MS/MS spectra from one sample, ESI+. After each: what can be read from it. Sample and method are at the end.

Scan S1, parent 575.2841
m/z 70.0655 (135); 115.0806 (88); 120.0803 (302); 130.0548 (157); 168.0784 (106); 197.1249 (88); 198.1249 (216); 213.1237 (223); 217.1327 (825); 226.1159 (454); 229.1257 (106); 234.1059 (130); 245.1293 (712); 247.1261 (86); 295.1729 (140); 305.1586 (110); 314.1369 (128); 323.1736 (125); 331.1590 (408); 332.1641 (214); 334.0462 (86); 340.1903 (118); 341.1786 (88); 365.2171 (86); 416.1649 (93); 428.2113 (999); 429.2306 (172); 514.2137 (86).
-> Tentatively NC(=O)CCC(NC(=O)C1CCCN1C(=O)C1CCCN1C(=O)C(N)Cc1ccccc1)C(=O)NC(CO)C(=O)O or a related isomer (C27H38N6O8, [M+H]+). This scan alone may not settle the call. (p = 0.59). Retention time: 2.0 min.
Structure candidates for C27H38N6O8 [M+H]+, most likely first: NC(=O)CCC(NC(=O)C1CCCN1C(=O)C1CCCN1C(=O)C(N)Cc1ccccc1)C(=O)NC(CO)C(=O)O 59% | something else 41%
Assigned peaks: 514.2137 = C26H32N3O8+ (loss of CH7N3) | 247.1261 = C10H19N2O5+ | 245.1293 = C14H17N2O2+ | 234.1059 = C8H16N3O5+ | 217.1327 = C13H17N2O+ | 213.1237 = C10H17N2O3+ | 198.1249 = C9H16N3O2+ | 197.1249 = C5H17N4O4+ | 120.0803 = C8H10N+ | 70.0655 = C4H8N+

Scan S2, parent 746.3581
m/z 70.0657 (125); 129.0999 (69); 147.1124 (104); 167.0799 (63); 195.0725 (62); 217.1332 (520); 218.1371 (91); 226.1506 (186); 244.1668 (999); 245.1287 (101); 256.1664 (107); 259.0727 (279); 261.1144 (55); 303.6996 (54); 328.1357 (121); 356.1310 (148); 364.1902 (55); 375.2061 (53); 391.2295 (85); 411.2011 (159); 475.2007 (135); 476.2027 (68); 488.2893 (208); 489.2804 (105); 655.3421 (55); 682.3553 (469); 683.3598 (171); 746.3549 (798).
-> Likely formula C35H51N7O9S ([M+H]+, ion C35H52N7O9S+). Likely class: Polypeptides. (p = 0.90). Retention time: 2.3 min.
Structure candidates for C35H51N7O9S [M+H]+, most likely first: CS(=O)CCC(NC(=O)C1CCC(=O)N1)C(=O)N1CCCC1C(=O)NC(Cc1ccccc1)C(=O)N1CCCC1C(=O)NC(CCCCN)C(=O)O (in silico) 22% | something else 78%
Assigned peaks: 746.3549 = precursor | 256.1664 = C12H22N3O3+ | 245.1287 = C14H17N2O2+ | 226.1506 = C6H20N5O4+ | 217.1332 = C13H17N2O+ | 195.0725 = C4H11N4O5+ | 147.1124 = C6H15N2O2+ | 70.0657 = C4H8N+

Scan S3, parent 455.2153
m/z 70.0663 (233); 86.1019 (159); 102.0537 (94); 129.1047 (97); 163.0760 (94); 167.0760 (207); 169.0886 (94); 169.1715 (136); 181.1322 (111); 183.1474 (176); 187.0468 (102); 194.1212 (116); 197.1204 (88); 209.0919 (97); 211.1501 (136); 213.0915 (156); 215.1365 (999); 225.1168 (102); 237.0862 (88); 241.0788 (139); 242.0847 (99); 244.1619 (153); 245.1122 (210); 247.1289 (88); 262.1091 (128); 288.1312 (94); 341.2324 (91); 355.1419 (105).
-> Likely formula C20H30N4O8 ([M+H]+, ion C20H31N4O8+). This scan alone may not settle the call. (p = 0.86). Retention time: 2.1 min.
Structure candidates for C20H30N4O8 [M+H]+, most likely first: CC(C)C(NC(=O)C1CCCN1C(=O)C(CCC(=O)O)NC(=O)C1CCC(=O)N1)C(=O)O (in silico) 13% | something else 87%
Assigned peaks: 262.1091 = C14H16NO4+ | 247.1289 = C10H19N2O5+ | 245.1122 = C10H17N2O5+ | 242.0847 = C7H16NO8+ | 237.0862 = C11H13N2O4+ | 225.1168 = C6H17N4O5+ | 215.1365 = C10H19N2O3+ | 213.0915 = C14H13O2+ | 211.1501 = C16H19+ | 209.0919 = C10H13N2O3+ | 183.1474 = C10H19N2O+ | 181.1322 = C10H17N2O+ | 169.1715 = C10H21N2+ | 163.0760 = C10H11O2+ | 70.0663 = C4H8N+

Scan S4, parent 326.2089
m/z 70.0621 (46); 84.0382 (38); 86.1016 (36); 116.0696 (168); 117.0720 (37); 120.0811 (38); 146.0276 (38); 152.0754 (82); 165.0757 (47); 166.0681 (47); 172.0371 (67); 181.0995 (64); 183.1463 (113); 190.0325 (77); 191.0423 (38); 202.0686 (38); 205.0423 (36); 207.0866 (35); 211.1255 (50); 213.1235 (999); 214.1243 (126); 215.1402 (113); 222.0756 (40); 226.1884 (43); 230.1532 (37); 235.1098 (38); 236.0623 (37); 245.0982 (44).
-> Ion formula probably C16H28N3O4+. (p = 0.58). Retention time: 2.0 min.
Structure candidates for C16H27N3O4 [M+H]+, most likely first: Ile-Pro-Pro, CCC(C)C(N)C(=O)N1CCCC1C(=O)N1CCCC1C(=O)O 38% | Leu-Pro-Pro, CC(C)CC(N)C(=O)N1CCCC1C(=O)N1CCCC1C(=O)O 13% | something else 49%
Assigned peaks: 215.1402 = C10H19N2O3+ | 213.1235 = C10H17N2O3+ | 181.0995 = C14H13+ | 172.0371 = C5H6N3O4+ | 116.0696 = C5H10NO2+

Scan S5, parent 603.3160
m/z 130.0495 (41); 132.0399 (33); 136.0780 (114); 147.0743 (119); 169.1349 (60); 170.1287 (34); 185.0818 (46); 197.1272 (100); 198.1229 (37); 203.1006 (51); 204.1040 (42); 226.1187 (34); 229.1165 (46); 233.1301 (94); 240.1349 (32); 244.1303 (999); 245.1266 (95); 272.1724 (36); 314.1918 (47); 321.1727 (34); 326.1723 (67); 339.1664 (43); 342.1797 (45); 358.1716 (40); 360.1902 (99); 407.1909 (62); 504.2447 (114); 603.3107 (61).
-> Ion formula probably C29H43N6O8+. This scan alone may not settle the call. (p = 0.64). Retention time: 2.1 min.
Structure candidates for C29H42N6O8 [M+H]+, most likely first: CC(C)C(N)C(=O)N1CCCC1C(=O)NC(Cc1ccc(O)cc1)C(=O)N1CCCC1C(=O)NC(CCC(N)=O)C(=O)O 21% | something else 79%
Assigned peaks: 603.3107 = precursor | 504.2447 = C24H34N5O7+ (loss of C5H9NO) | 204.1040 = C12H14NO2+ | 197.1272 = C10H17N2O2+ | 169.1349 = C9H17N2O+ | 130.0495 = C5H8NO3+

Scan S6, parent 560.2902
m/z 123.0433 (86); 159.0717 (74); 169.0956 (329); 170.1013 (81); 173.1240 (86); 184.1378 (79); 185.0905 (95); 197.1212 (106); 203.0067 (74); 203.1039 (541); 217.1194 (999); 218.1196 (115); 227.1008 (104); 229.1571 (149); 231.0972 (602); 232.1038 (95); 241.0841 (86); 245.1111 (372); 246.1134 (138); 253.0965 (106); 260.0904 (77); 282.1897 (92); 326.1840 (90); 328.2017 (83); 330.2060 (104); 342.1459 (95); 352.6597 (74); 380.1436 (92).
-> Likely formula C24H41N5O10 ([M+H]+, ion C24H42N5O10+). Likely class: Polypeptides. This scan alone may not settle the call. (p = 0.92). Retention time: 2.2 min.
Structure candidates for C24H41N5O10 [M+H]+, most likely first: CCC(C)C(NC(=O)C(CCC(=O)O)NC(=O)C(N)C(C)O)C(=O)N1CCCC1C(=O)NC(C(=O)O)C(C)O (in silico) 11% | CC(C)CC(NC(=O)C(CCC(=O)O)NC(=O)C(N)C(C)O)C(=O)N1CCCC1C(=O)NC(C(=O)O)C(C)O (in silico) 7% | something else 82%
Assigned peaks: 380.1436 = C12H22N5O9+ | 253.0965 = C15H13N2O2+ | 232.1038 = C7H14N5O4+ | 231.0972 = C9H15N2O5+ | 218.1196 = C13H16NO2+ | 217.1194 = C9H17N2O4+ | 203.1039 = C8H15N2O4+ | 123.0433 = C7H7O2+

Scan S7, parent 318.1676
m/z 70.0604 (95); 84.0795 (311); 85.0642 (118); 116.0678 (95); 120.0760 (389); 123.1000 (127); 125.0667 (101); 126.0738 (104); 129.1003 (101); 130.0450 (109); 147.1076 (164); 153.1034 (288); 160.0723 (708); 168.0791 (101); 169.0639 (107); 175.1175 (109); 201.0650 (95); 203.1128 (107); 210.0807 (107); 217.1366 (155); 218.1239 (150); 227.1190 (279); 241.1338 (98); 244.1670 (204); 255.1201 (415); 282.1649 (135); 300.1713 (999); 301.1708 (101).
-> Ion formula probably C18H24NO4+. This scan alone may not settle the call. Some main peaks are unassigned, so the spectrum may be mixed. Retention time: 2.1 min.

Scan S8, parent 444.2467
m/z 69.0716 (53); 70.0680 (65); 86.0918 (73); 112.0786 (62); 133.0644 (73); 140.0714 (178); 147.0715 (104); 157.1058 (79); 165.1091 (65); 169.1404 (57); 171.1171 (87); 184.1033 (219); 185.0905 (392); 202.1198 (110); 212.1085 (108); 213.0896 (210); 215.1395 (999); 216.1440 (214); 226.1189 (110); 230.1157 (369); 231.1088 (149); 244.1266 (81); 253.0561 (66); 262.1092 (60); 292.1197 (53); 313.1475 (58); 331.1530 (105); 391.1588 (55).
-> Likely formula C19H33N5O7 ([M+H]+, ion C19H34N5O7+). This scan alone may not settle the call. (p = 0.84). Retention time: 1.7 min.
Assigned peaks: 313.1475 = C13H21N4O5+ | 231.1088 = C8H15N4O4+ | 226.1189 = C10H16N3O3+ | 215.1395 = C10H19N2O3+ | 213.0896 = C14H13O2+ | 212.1085 = C14H14NO+ | 202.1198 = C8H16N3O3+ | 171.1171 = C13H15+ | 140.0714 = C7H10NO2+ | 133.0644 = C9H9O+ | 69.0716 = C5H9+

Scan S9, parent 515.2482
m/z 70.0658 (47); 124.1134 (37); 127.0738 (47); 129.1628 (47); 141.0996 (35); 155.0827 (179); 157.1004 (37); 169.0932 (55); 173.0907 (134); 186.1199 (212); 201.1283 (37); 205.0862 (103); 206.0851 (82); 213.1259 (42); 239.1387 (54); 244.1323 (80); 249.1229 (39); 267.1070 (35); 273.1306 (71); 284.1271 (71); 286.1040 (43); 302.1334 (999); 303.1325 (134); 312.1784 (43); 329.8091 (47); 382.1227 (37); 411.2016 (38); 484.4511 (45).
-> Likely formula C21H34N6O9 ([M+H]+, ion C21H35N6O9+). This scan alone may not settle the call. (p = 0.83). Retention time: 1.8 min.
Structure candidates for C21H34N6O9 [M+H]+, most likely first: CC(C)C(NC(=O)C(N)CC(N)=O)C(=O)N1CCCC1C(=O)NCC(=O)NC(CCC(=O)O)C(=O)O (in silico) 17% | something else 83%
Assigned peaks: 286.1040 = C11H16N3O6+ | 284.1271 = C12H18N3O5+ | 244.1323 = C15H18NO2+ | 239.1387 = C12H19N2O3+ | 205.0862 = C12H13O3+ | 155.0827 = C7H11N2O2+ | 129.1628 = C9H21+ | 70.0658 = C4H8N+

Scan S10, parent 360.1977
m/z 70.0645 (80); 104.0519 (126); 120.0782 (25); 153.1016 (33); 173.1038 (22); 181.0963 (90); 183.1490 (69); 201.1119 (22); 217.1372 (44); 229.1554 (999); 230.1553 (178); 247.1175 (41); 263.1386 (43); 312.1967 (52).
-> Ion formula probably C16H30N3O4S+. This scan alone may not settle the call. (p = 0.60). Retention time: 2.4 min.
Structure candidates for C16H29N3O4S [M+H]+, most likely first: Met-Pro-Ile, CCC(C)C(NC(=O)C1CCCN1C(=O)C(N)CCSC)C(=O)O 21% | Met-Pro-Leu, CSCCC(N)C(=O)N1CCCC1C(=O)NC(CC(C)C)C(=O)O 6% | CSCCC(N)C(=O)N1CCC(C(=O)NC(C(=O)O)C(C)C)CC1 3% | something else 70%
Assigned peaks: 263.1386 = C14H19N2O3+ (loss of C2H11NOS) | 247.1175 = C15H19OS+ | 229.1554 = C11H21N2O3+ | 217.1372 = C10H21N2OS+ | 183.1490 = C10H19N2O+ | 181.0963 = C9H13N2O2+ | 104.0519 = C4H10NS+ | 70.0645 = C4H8N+

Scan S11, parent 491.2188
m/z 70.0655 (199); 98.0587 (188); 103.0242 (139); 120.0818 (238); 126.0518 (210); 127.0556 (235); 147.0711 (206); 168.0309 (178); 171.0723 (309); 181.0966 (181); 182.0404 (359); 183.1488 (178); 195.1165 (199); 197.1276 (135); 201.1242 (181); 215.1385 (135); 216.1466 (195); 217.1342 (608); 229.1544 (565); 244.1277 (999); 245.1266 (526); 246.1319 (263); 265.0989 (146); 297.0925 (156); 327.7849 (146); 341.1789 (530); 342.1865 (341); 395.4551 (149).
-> Likely formula C20H34N4O8S ([M+H]+, ion C20H35N4O8S+). Likely class: Polypeptides. This scan alone may not settle the call. (p = 0.92). Retention time: 2.0 min.
Assigned peaks: 244.1277 = C10H18N3O4+ | 229.1544 = C11H21N2O3+ | 217.1342 = C13H17N2O+ | 215.1385 = C10H19N2O3+ | 201.1242 = C9H17N2O3+ | 197.1276 = C10H17N2O2+ | 183.1488 = C10H19N2O+ | 182.0404 = C3H8N3O6+ | 181.0966 = C9H13N2O2+ | 127.0556 = C10H7+ | 120.0818 = C8H10N+ | 70.0655 = C4H8N+

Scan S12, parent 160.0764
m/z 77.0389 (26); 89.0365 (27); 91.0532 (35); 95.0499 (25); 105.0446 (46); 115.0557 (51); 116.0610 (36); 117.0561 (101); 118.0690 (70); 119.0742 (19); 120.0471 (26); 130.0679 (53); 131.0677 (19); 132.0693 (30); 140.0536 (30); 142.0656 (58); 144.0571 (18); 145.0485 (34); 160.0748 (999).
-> Tentatively Hydroxymethylquinoline, Cc1cc(O)c2ccccc2n1 (C10H9NO, [M+H]+). Retention time: 2.1 min.

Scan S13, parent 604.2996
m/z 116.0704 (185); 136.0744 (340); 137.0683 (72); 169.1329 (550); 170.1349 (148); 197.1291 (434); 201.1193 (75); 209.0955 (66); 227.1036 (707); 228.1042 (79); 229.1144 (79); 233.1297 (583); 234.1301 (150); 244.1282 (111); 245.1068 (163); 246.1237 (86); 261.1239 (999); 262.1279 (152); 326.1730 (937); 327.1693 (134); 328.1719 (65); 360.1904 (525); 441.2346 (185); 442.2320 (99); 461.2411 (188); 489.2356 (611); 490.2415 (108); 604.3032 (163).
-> Likely beta-casochemotide-1, CC(C)C(NC(=O)C1CCCN1C(=O)C(N)Cc1ccc(O)cc1)C(=O)NC(CCC(=O)O)C(=O)N1CCCC1C(=O)O or a close isomer (C29H41N5O9, [M+H]+). Likely class: Polypeptides. (p = 0.73). Retention time: 2.3 min.
Structure candidates for C29H41N5O9 [M+H]+, most likely first: beta-casochemotide-1, CC(C)C(NC(=O)C1CCCN1C(=O)C(N)Cc1ccc(O)cc1)C(=O)NC(CCC(=O)O)C(=O)N1CCCC1C(=O)O 73% | something else 27%
Assigned peaks: 604.3032 = precursor | 489.2356 = C24H33N4O7+ | 261.1239 = C14H17N2O3+ | 246.1237 = C13H16N3O2+ | 244.1282 = C10H18N3O4+ | 229.1144 = C5H17N4O6+ | 227.1036 = C10H15N2O4+ | 209.0955 = C15H13O+ | 197.1291 = C10H17N2O2+ | 169.1329 = C9H17N2O+ | 116.0704 = C5H10NO2+

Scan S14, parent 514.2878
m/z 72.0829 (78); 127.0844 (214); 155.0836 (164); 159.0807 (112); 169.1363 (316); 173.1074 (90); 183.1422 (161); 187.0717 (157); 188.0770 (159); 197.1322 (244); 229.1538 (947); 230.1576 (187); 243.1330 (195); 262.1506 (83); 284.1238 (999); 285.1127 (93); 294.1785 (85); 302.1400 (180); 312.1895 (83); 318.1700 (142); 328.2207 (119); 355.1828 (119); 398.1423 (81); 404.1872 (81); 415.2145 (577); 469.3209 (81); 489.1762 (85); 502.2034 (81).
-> Likely formula C23H39N5O8 ([M+H]+, ion C23H40N5O8+). This scan alone may not settle the call. (p = 0.90). Retention time: 2.4 min.
Assigned peaks: 415.2145 = C18H31N4O7+ (loss of C5H9NO) | 318.1700 = C18H24NO4+ | 284.1238 = C12H18N3O5+ | 262.1506 = C9H20N5O4+ | 243.1330 = C11H19N2O4+ | 229.1538 = C11H21N2O3+ | 197.1322 = C15H17+ | 188.0770 = C5H10N5O3+ | 187.0717 = C7H11N2O4+ | 173.1074 = C11H13N2+ | 159.0807 = C11H11O+ | 155.0836 = C12H11+

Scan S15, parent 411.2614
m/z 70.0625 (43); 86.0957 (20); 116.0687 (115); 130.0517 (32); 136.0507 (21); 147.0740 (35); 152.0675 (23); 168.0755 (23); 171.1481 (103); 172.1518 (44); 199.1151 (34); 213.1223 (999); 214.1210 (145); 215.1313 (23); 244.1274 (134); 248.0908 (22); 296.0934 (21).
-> Tentatively CC(C)C(N)C(=O)NC(C(=O)N1CCCC1C(=O)N1CCCC1C(=O)O)C(C)C or a related isomer (C20H34N4O5, [M+H]+). Likely class: Polypeptides. (p = 0.67). Retention time: 2.0 min.
Structure candidates for C20H34N4O5 [M+H]+, most likely first: CC(C)C(N)C(=O)NC(C(=O)N1CCCC1C(=O)N1CCCC1C(=O)O)C(C)C 67% | something else 33%
Assigned peaks: 244.1274 = C10H18N3O4+ | 213.1223 = C10H17N2O3+ | 171.1481 = C9H19N2O+

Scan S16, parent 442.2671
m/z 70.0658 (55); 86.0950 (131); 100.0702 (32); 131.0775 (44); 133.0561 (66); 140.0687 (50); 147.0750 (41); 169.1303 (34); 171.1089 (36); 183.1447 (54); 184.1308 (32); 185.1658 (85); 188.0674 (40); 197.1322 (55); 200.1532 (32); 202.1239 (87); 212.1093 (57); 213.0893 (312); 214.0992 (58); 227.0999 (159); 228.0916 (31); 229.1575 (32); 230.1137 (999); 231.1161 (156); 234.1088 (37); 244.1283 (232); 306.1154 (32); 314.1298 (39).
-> Likely formula C20H35N5O6 ([M+H]+, ion C20H36N5O6+). (p = 0.82). Retention time: 1.8 min.
Structure candidates for C20H35N5O6 [M+H]+, most likely first: CCC(C)C(N)C(=O)NC(C(=O)N1CCCC1C(=O)NC(CC(N)=O)C(=O)O)C(C)C (in silico) 6% | CC(C)CC(N)C(=O)NC(C(=O)N1CCCC1C(=O)NC(CC(N)=O)C(=O)O)C(C)C (in silico) 4% | something else 90%
Assigned peaks: 244.1283 = C10H18N3O4+ | 230.1137 = C9H16N3O4+ | 212.1093 = C14H14NO+ | 202.1239 = C13H16NO+ | 197.1322 = C15H17+ | 188.0674 = C6H10N3O4+ | 185.1658 = C10H21N2O+ | 86.0950 = C5H12N+ | 70.0658 = C4H8N+

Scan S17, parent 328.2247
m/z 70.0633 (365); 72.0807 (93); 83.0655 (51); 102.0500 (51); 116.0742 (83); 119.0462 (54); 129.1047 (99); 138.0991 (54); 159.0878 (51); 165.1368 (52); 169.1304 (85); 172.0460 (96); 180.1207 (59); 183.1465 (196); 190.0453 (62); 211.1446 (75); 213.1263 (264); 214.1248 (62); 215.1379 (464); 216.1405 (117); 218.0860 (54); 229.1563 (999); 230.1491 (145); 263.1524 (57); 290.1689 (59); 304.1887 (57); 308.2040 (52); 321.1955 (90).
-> Ion formula probably C16H30N3O4+. (p = 0.59). Retention time: 2.2 min.
Structure candidates for C16H29N3O4 [M+H]+, most likely first: Diprotin B, CC(C)CC(NC(=O)C1CCCN1C(=O)C(N)C(C)C)C(=O)O 21% | CCC(C)C(NC(=O)C1CCCN1C(=O)C(N)C(C)C)C(=O)O 12% | Ile-Pro-Val, CCC(C)C(N)C(=O)N1CCCC1C(=O)NC(C(=O)O)C(C)C 9% | something else 58%
Assigned peaks: 230.1491 = C10H20N3O3+ (loss of C6H10O) | 229.1563 = C11H21N2O3+ (loss of C5H9NO) | 215.1379 = C10H19N2O3+ | 214.1248 = C14H16NO+ | 213.1263 = C15H17O+ | 211.1446 = C11H19N2O2+ | 165.1368 = C10H17N2+ | 119.0462 = C3H7N2O3+ | 72.0807 = C4H10N+ | 70.0633 = C4H8N+

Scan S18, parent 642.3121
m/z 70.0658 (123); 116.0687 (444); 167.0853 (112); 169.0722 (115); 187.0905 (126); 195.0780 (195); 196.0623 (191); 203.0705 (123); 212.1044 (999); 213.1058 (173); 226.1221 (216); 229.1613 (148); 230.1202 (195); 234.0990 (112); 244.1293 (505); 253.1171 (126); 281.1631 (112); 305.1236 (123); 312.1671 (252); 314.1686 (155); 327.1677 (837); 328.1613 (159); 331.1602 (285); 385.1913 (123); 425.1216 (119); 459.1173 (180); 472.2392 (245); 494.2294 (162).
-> Likely formula C27H43N7O11 ([M+H]+, ion C27H44N7O11+). This scan alone may not settle the call. (p = 0.84). Retention time: 2.3 min.
Assigned peaks: 229.1613 = C16H21O+ | 226.1221 = C15H16NO+ | 203.0705 = C12H11O3+ | 195.0780 = C9H11N2O3+ | 167.0853 = C13H11+ | 70.0658 = C4H8N+

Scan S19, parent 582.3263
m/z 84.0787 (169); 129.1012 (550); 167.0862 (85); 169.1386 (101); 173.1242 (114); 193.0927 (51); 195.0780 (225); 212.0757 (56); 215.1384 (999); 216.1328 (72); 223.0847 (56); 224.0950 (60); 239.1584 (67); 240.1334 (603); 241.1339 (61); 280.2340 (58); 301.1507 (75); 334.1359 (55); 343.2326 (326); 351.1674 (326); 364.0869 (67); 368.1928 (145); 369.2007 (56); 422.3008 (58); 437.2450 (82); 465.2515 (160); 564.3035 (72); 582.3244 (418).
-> Likely formula C26H43N7O8 ([M+H]+, ion C26H44N7O8+). Likely class: Polypeptides. This scan alone may not settle the call. (p = 0.90). Retention time: 1.8 min.
Assigned peaks: 582.3244 = precursor | 351.1674 = C16H23N4O5+ | 301.1507 = C12H21N4O5+ | 280.2340 = C11H30N5O3+ | 240.1334 = C11H18N3O3+ | 239.1584 = C9H23N2O5+ | 224.0950 = C12H10N5+ | 215.1384 = C10H19N2O3+ | 195.0780 = C9H11N2O3+ | 193.0927 = C5H13N4O4+ | 167.0862 = C13H11+ | 129.1012 = C6H13N2O+

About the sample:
Source: Pseudomonas aeruginosa
Mass spectrometer: microTOF LC
Study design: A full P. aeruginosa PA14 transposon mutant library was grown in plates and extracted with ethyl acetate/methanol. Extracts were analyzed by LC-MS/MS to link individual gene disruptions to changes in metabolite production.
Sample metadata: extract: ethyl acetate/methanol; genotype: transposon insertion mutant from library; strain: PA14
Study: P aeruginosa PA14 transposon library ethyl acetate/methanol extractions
Keywords: proteomics
